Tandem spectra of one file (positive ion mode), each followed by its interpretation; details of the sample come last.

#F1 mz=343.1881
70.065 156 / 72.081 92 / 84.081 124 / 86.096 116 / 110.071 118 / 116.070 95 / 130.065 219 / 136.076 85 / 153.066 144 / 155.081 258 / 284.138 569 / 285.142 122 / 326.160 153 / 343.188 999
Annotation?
Likely formula C17H22N6O2 ([M+H]+, ion C17H23N6O2+). Likely class: Indoles and derivatives. RT = 1.3 min.
Peaks: 70.065 = C4H8N+ | 72.081 = C4H10N+ | 84.081 = C5H10N+ | 86.096 = C5H12N+ | 110.071 = C5H8N3+ | 116.070 = C5H10NO2+ | 130.065 = C9H8N+ | 136.076 = C8H10NO+ | 153.066 = C7H9N2O2+ | 155.081 = C7H11N2O2+ | 284.138 = C16H18N3O2+ (loss of CH5N3) | 326.160 = C17H20N5O2+ (loss of NH3) | 343.188 = C17H23N6O2+ precursor
Ranked candidates for C17H22N6O2 [M+H]+: NC(N)=NCCCC1NC(=O)C(Cc2c[nH]c3ccccc23)NC1=O (55%) | other (45%)

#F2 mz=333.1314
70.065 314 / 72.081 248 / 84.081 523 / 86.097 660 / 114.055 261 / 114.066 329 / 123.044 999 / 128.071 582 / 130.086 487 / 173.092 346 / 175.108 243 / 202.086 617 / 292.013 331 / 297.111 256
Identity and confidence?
Neutral losses: 2 H2O to 297.111. Low-mass fragments fit 114.055 C5H8NO2+, 86.097 C5H12N+, 84.081 C5H10N+, 72.081 C4H10N+, 70.065 C4H8N+. No formula scored well. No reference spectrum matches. RT = 1.3 min

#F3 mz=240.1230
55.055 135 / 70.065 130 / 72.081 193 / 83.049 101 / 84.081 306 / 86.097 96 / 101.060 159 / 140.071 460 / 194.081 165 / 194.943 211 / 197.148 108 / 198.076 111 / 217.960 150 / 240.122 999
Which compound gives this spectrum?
Likely formula C12H17NO4 ([M+H]+, ion C12H18NO4+). RT = 1.3 min.
Peaks: 55.055 = C4H7+ | 70.065 = C4H8N+ | 72.081 = C4H10N+ | 83.049 = C5H7O+ | 84.081 = C5H10N+ | 86.097 = C5H12N+ | 101.060 = C5H9O2+ | 140.071 = C7H10NO2+ | 194.081 = C10H12NO3+ (loss of C2H6O) | 198.076 = C9H12NO4+ (loss of C3H6) | 240.122 = C12H18NO4+ precursor

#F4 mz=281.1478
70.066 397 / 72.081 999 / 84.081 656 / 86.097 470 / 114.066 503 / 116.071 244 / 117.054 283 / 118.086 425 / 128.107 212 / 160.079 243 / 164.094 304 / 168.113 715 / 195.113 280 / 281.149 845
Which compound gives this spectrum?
Ion formula probably C14H21N2O4+. RT = 1.3 min.
Peaks: 70.066 = C4H8N+ | 72.081 = C4H10N+ | 84.081 = C5H10N+ | 86.097 = C5H12N+ | 116.071 = C5H10NO2+ | 117.054 = C5H9O3+ | 118.086 = C5H12NO2+ | 128.107 = C7H14NO+ | 164.094 = C9H12N2O+• | 195.113 = C10H15N2O2+ (loss of C4H6O2) | 281.149 = C14H21N2O4+ precursor
Ranked candidates for C14H20N2O4 [M+H]+: Val-Tyr, CC(C)C(N)C(=O)NC(Cc1ccc(O)cc1)C(=O)O (10%) | other (90%)

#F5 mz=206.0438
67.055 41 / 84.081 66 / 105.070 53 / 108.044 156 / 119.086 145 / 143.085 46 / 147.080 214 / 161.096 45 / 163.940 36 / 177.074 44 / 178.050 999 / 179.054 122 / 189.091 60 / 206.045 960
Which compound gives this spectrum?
[M+H]+ of C10H7NO4, probably xanthurenic acid, O=C(O)c1cc(O)c2cccc(O)c2n1. RT = 1.3 min.
Peaks: 108.044 = C6H6NO+ (loss of C4H2O3) | 178.050 = C9H8NO3+ (loss of CO) | 206.045 = C10H8NO4+ precursor
Ranked candidates for C10H7NO4 [M+H]+: xanthurenic acid, O=C(O)c1cc(O)c2cccc(O)c2n1 (89%) | other (11%)

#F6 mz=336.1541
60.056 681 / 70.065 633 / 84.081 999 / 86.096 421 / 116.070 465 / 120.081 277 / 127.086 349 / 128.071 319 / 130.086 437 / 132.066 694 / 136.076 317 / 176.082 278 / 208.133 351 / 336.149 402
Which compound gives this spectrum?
Likely formula C16H21N3O5 ([M+H]+, ion C16H22N3O5+). This scan alone may not settle the call. RT = 1.3 min.
Peaks: 70.065 = C4H8N+ | 84.081 = C5H10N+ | 86.096 = C5H12N+ | 116.070 = C5H10NO2+ | 120.081 = C8H10N+ | 127.086 = C6H11N2O+ | 128.071 = C6H10NO2+ | 130.086 = C6H12NO2+ | 132.066 = C5H10NO3+ | 136.076 = C8H10NO+ | 176.082 = C9H10N3O+ | 208.133 = C12H18NO2+

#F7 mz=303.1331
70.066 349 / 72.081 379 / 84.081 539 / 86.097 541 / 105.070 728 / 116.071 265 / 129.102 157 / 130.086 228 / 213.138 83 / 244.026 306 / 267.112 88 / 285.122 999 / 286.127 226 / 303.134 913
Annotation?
Likely formula C16H18N2O4 ([M+H]+, ion C16H19N2O4+). This scan alone may not settle the call. RT = 1.3 min.
Peaks: 70.066 = C4H8N+ | 72.081 = C4H10N+ | 84.081 = C5H10N+ | 86.097 = C5H12N+ | 105.070 = C8H9+ | 116.071 = C5H10NO2+ | 129.102 = C6H13N2O+ | 130.086 = C6H12NO2+ | 213.138 = C14H17N2+ (loss of C2H2O4) | 267.112 = C16H15N2O2+ (loss of 2 H2O) | 285.122 = C16H17N2O3+ (loss of H2O) | 303.134 = C16H19N2O4+ precursor

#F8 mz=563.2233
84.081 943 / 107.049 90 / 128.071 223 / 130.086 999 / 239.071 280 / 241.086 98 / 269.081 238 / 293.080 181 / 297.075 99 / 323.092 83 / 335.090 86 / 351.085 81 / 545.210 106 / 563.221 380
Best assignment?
Likely formula C27H34N2O11 ([M+H]+, ion C27H35N2O11+). RT = 1.3 min.
Peaks: 84.081 = C5H10N+ | 107.049 = C7H7O+ | 128.071 = C6H10NO2+ | 130.086 = C6H12NO2+ | 239.071 = C15H11O3+ | 241.086 = C15H13O3+ | 269.081 = C16H13O4+ | 293.080 = C18H13O4+ | 297.075 = C17H13O5+ | 323.092 = C19H15O5+ | 545.210 = C27H33N2O10+ (loss of H2O) | 563.221 = C27H35N2O11+ precursor

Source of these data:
Species: Mus musculus
MS platform: Q Exactive
Study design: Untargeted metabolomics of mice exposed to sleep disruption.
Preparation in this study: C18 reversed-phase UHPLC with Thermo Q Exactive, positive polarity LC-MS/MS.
This injection: treatment: sleep disruption (group not specified); strain: C57BL/6N; method: C18 reversed-phase UHPLC, positive mode, Q Exactive
Data set: ONR MouseStudy
MassIVE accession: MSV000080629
